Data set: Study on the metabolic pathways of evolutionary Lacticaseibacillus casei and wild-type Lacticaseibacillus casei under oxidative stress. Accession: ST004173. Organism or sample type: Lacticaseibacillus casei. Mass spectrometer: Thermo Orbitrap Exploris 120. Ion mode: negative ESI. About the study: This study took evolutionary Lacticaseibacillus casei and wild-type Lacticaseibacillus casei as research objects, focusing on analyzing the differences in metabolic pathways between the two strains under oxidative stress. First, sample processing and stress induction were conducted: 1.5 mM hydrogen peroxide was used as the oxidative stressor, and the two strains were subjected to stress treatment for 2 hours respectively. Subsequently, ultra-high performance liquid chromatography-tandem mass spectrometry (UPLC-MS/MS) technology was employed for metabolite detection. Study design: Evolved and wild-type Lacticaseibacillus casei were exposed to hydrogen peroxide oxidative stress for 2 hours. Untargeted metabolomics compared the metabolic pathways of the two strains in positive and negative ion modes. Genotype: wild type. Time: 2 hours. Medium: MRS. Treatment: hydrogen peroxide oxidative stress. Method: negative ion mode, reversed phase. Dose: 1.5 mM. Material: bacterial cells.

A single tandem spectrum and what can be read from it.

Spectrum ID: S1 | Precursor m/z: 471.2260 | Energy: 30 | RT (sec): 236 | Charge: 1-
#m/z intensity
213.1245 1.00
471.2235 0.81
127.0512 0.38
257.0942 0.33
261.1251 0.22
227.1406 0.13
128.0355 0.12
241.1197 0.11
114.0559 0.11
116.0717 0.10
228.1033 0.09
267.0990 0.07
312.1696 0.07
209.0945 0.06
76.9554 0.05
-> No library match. No formula scored well. Fragments with one fitting formula: 128.0355 C5H6NO3-, 127.0512 C5H7N2O2-, 116.0717 C5H10NO2-, 114.0559 C5H8NO2-.
